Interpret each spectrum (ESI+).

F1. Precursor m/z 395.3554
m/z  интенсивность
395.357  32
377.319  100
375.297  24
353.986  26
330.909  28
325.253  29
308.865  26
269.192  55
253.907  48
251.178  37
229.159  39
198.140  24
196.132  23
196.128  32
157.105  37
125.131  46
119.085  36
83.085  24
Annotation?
Small ions: 125.131 C9H17+, 83.085 C6H11+. Eluted at 799 s.

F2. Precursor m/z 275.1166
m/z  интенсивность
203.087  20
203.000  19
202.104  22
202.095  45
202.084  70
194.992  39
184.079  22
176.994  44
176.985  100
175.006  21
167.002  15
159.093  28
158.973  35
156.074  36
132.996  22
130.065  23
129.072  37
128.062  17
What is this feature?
Unknown. Eluted at 448 s.

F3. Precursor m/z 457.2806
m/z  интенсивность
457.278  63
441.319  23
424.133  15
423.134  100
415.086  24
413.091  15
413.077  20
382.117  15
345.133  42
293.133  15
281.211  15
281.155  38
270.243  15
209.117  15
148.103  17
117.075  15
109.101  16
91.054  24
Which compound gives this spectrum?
No confident match or formula. Eluted at 937 s.

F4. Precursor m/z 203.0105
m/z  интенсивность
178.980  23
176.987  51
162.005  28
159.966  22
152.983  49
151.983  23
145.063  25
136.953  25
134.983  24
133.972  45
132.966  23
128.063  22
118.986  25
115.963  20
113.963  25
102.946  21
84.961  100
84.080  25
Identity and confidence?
Unassigned. Eluted at 669 s.

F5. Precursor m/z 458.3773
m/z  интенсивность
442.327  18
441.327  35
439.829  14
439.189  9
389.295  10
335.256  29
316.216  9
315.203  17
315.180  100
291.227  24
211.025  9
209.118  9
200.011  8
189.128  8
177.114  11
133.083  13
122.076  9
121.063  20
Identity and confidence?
Unassigned. Eluted at 879 s.

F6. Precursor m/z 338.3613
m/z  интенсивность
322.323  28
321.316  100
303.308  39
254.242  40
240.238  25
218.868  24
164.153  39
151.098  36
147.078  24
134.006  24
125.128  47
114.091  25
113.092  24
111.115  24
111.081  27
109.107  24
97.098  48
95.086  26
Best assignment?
No annotation. Eluted at 945 s.

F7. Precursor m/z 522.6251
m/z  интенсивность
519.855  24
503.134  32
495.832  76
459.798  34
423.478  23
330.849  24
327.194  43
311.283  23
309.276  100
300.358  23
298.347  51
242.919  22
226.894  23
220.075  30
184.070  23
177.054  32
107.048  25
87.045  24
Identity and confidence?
Small ions: 87.045 C4H7O2+. Eluted at 960 s.

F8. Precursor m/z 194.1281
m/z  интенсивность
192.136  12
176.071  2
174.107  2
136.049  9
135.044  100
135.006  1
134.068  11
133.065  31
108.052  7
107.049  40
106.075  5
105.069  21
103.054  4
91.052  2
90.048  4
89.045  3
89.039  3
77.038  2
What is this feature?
Tentative composition C10H16N3O+. A better scan would help confirm this. Eluted at 1014 s.

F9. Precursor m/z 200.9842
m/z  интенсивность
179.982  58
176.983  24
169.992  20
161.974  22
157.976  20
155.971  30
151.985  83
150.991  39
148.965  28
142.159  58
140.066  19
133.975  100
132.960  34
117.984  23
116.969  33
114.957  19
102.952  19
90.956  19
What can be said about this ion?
Neutral losses: HNCO to 157.976. Eluted at 867 s.

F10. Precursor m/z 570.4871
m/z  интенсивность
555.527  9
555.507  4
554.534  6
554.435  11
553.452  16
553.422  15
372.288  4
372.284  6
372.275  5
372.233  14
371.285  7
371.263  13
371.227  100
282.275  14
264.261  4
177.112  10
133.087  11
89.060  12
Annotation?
Neutral losses: NH3 to 553.452. Small ions: 89.060 C4H9O2+. Eluted at 905 s.

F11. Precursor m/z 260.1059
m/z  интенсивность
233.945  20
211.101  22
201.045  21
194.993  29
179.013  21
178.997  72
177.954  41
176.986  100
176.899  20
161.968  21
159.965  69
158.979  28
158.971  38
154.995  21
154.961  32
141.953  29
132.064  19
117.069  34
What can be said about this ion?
Small ions: 132.064 C5H10NO3+. Eluted at 458 s.

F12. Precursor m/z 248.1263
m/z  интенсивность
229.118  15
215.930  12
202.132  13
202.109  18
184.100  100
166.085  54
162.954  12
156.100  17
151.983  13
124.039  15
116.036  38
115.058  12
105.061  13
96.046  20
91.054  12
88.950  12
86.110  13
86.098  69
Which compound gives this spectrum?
Small ions: 86.098 C5H12N+. Possible markers: 86.098 (leucine or isoleucine immonium). Eluted at 446 s.

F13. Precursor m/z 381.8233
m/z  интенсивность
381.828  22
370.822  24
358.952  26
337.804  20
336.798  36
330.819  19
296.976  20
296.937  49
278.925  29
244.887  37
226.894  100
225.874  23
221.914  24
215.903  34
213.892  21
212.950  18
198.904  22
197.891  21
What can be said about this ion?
Neutral losses: CH3NO to 336.798. Eluted at 1035 s.

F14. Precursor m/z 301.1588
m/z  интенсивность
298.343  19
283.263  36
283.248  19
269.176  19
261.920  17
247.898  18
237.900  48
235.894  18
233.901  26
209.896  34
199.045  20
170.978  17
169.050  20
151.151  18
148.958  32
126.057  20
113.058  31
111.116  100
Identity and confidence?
Small ions: 111.116 C8H15+. Eluted at 892 s.

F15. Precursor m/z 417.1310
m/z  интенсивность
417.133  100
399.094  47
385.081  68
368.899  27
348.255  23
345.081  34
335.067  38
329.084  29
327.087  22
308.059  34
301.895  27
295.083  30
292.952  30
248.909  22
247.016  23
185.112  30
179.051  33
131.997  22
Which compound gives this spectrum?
Tentative formulas, best first: C18H22N2NaO8+ (67% of fragment height). Eluted at 630 s.
